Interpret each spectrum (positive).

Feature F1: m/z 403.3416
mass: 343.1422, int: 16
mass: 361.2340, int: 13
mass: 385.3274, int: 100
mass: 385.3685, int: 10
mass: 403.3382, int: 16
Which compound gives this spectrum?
Composition C23H47O5+; not identified further. A better scan would help confirm this. Retention 3.4 min.

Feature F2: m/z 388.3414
mass: 129.0568, int: 6
mass: 259.1877, int: 8
mass: 265.2516, int: 5
mass: 309.2775, int: 100, assignment: C20H37O2+ loss of C2H9NO2
mass: 328.0854, int: 5
mass: 371.2252, int: 15
mass: 371.3152, int: 63, assignment: C22H43O4+ loss of NH3
mass: 388.3415, int: 11, assignment: precursor
Best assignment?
[M+NH4]+ of C22H42O4; a weak lead is 2-(2-hydroxyethoxy)ethyl (Z)-octadec-9-enoate, CCCCCCCCC=CCCCCCCCC(=O)OCCOCCO or something close to it. Class: Fatty Acyls. Retention 3.3 min.
Candidates for C22H42O4 [M+NH4]+, with the chance of each: 2-(2-hydroxyethoxy)ethyl (Z)-octadec-9-enoate, CCCCCCCCC=CCCCCCCCC(=O)OCCOCCO (0.57); something else (0.43)

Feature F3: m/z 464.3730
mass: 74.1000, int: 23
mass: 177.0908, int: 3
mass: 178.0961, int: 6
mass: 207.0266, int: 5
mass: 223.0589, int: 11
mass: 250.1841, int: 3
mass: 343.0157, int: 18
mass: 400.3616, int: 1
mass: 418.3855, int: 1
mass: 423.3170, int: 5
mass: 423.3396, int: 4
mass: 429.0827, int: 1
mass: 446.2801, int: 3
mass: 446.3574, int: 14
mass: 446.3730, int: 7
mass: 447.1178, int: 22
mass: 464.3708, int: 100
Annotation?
Reads as siloxane background ion. A better scan would help confirm this. Retention 3.4 min.

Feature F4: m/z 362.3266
mass: 57.0722, int: 4
mass: 95.0855, int: 5, assignment: C7H11+
mass: 253.2527, int: 22, assignment: C17H33O+ loss of C3H11NO3
mass: 271.2620, int: 6, assignment: C17H35O2+ loss of C3H9NO2
mass: 327.2896, int: 100, assignment: C20H39O3+ loss of H2O + NH3
mass: 345.3008, int: 53, assignment: C20H41O4+ loss of NH3
mass: 362.3266, int: 13, assignment: precursor
What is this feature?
Likely the lipid MG 17:0 (C20H40O4, [M+NH4]+). Retention 3.1 min.

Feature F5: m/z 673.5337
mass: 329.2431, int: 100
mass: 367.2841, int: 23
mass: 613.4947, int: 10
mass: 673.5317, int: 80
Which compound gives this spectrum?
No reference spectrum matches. Ranked ion formulas (unconfirmed): C37H73N2O8+ 0.11. Retention 3.1 min.

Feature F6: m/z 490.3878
mass: 100.1134, int: 15
mass: 151.0765, int: 4, assignment: C9H11O2+
mass: 313.2764, int: 19, assignment: C22H35N+•
mass: 407.2469, int: 4
mass: 414.3493, int: 9
mass: 431.2581, int: 4
mass: 432.3595, int: 100, assignment: C28H48O3+•
mass: 455.3412, int: 40
Best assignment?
Best ion formula, uncertain: C30H52NO4+. A better scan would help confirm this. Retention 3.3 min.

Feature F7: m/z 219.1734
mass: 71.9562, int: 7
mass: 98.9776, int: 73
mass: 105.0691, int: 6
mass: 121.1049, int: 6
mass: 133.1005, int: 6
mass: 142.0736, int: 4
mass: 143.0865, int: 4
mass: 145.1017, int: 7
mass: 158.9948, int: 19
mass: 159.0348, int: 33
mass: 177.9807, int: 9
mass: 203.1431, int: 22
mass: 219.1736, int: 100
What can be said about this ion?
Best ion formula, uncertain: C15H23O+. The call may need more than this one scan. Retention 3.1 min.

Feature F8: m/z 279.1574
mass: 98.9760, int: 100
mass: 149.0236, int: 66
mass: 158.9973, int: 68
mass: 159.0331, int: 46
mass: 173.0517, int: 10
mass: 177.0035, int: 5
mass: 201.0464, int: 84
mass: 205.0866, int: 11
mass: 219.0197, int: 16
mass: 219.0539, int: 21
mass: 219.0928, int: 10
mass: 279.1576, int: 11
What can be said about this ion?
Likely calcium adduct ion: CaC10H27N2O4+. Retention 3.3 min.

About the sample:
Sample origin: Homo sapiens
Sample: material: white adipose tissue; treatment: vehicle control (untreated); method: positive ion mode
Title: Metabolomics Workbench ST000675 - GNPS - Effects of rosiglitazone treatment on lipid composition
Repository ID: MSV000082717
